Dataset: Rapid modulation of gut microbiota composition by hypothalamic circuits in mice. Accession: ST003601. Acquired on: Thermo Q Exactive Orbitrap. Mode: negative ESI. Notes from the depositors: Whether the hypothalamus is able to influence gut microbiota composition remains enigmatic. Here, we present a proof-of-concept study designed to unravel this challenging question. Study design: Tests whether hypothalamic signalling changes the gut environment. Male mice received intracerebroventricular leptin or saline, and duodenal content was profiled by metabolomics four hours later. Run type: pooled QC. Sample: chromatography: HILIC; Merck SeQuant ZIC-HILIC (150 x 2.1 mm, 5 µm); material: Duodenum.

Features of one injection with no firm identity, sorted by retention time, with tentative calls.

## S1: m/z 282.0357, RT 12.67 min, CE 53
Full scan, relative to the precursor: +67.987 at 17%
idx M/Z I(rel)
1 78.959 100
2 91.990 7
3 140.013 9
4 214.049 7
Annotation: [M-H+HCOONa]- of C5H14NO6P; best candidate, uncertain: glycerol-3-phosphoethanolamine, NCCOP(=O)(O)OCC(O)CO. Another ion of the same compound would help confirm this. (p = 0.67)

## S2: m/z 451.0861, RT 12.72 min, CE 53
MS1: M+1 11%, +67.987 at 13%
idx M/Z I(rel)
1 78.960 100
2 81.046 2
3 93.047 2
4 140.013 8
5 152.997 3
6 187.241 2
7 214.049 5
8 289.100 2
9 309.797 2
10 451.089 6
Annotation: Ion formula probably C10H26N2NaO12P2-. Another ion of the same compound would help confirm this. (p = 0.76)

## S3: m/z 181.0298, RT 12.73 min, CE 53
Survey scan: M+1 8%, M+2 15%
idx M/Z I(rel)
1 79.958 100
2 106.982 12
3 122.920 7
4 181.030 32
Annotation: Tentatively NC(=O)CNCCS(=O)(=O)O or a related isomer (C4H10N2O4S, [M-H]-). (p = 0.60).
Ranked candidates for C4H10N2O4S [M-H]-: NC(=O)CNCCS(=O)(=O)O: 41%; 2-[(2-aminoacetyl)amino]ethanesulfonic acid, NCC(=O)NCCS(=O)(=O)O: 4%; none of these: 55%

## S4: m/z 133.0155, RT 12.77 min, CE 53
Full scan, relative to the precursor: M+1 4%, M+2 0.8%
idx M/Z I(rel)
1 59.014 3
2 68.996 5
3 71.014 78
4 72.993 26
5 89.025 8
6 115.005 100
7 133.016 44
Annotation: Ion formula probably C5HN4O-. A better scan would help confirm this.

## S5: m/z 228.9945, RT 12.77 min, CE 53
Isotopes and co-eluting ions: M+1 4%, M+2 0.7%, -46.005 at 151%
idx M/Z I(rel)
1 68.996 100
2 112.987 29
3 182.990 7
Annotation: Ion formula probably C4H3F6O4-. (p = 0.84)

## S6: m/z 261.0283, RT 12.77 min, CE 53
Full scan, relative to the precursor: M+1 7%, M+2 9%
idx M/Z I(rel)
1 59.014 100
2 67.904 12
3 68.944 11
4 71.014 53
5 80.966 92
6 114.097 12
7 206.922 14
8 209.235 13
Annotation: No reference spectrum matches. Ranked ion formulas (unconfirmed): C6H13O9S- (score 0.88, explains 60%). If right, neutral C6H14O9S, [M-H]-. Under C6H13O9S-: fragments: 80.966 HO3S-, 59.014 C2H3O2-. Neutral losses: C6H12O6 to 80.966.

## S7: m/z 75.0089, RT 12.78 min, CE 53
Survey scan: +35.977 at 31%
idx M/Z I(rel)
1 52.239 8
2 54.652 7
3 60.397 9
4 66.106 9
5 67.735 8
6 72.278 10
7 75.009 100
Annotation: Ion formula probably C2H3O3-. Possibly formed in the source.

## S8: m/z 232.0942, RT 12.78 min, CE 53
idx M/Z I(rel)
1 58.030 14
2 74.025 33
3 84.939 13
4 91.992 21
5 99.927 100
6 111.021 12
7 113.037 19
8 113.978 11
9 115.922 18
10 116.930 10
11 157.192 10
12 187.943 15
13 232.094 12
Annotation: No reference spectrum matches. No formula scored well. Fragments with one fitting formula: 74.025 C2H4NO2-, 58.030 C2H4NO-. The spectrum may be mixed.

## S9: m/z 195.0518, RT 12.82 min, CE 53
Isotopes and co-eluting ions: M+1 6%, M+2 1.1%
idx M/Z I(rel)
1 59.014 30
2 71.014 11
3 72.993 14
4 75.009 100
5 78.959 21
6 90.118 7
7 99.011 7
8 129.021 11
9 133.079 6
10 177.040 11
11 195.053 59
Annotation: Ion formula probably C6H11O7-. Class: Organooxygen compounds. (p = 0.89)

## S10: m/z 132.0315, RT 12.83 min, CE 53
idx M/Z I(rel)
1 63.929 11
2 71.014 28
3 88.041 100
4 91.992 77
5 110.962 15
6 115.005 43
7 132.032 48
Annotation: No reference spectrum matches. No formula scored well. Neutral losses: NH3 to 115.005, CO2 to 88.041. Fragments with one fitting formula: 71.014 C3H3O2-.

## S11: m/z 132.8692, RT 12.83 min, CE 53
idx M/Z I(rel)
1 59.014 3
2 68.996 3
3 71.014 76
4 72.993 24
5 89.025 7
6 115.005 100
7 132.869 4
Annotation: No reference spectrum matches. No formula scored well. The spectrum may be mixed.

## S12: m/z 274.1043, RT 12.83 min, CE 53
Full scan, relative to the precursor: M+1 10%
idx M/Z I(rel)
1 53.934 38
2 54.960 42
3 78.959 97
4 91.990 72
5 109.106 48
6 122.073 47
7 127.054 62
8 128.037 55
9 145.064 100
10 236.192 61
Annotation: Ion formula probably C10H16N3O6-. Some main peaks are unassigned, so the spectrum may be mixed.

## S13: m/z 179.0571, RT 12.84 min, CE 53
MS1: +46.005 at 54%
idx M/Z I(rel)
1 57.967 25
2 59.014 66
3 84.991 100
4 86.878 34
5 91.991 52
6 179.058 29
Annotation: Ion formula probably C7H7N4O2-. A better scan would help confirm this. Some main peaks are unassigned, so the spectrum may be mixed.

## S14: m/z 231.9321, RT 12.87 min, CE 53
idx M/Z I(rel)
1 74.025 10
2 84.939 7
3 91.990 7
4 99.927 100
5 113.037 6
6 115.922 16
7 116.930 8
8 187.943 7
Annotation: Reads as inorganic or metal-containing ion. (p = 0.80)

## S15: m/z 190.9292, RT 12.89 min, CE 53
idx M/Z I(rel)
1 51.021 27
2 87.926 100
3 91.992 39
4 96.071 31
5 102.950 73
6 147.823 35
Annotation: Reads as inorganic or metal-containing ion. A better scan would help confirm this. (p = 0.78)

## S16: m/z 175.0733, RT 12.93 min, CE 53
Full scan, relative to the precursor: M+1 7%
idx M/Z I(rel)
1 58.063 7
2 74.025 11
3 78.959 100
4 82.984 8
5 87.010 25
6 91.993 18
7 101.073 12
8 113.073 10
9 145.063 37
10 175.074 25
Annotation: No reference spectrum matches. No formula scored well. Neutral losses: CH2O to 145.063, C2H2O3 to 101.073. Fragments with one fitting formula: 74.025 C2H4NO2-.

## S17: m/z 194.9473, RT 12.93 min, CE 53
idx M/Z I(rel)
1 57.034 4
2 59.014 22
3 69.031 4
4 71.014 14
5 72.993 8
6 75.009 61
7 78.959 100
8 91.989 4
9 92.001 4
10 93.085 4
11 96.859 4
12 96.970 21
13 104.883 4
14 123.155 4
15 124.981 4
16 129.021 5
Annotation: Likely salt cluster ion: C2H5O6PK-. A better scan would help confirm this. (p = 0.88) The spectrum may be mixed.

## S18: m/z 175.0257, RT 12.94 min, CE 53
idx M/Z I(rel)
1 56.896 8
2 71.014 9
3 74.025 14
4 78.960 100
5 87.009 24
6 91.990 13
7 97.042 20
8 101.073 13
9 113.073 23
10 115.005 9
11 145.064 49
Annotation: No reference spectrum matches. No formula scored well. Fragments with one fitting formula: 87.009 C3H3O3-, 71.014 C3H3O2-. The spectrum may be mixed.

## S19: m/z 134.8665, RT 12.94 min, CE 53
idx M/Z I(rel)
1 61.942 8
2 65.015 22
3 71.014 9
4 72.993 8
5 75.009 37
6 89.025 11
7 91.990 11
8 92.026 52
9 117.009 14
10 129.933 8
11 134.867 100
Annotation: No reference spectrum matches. No formula scored well. The spectrum may be mixed.
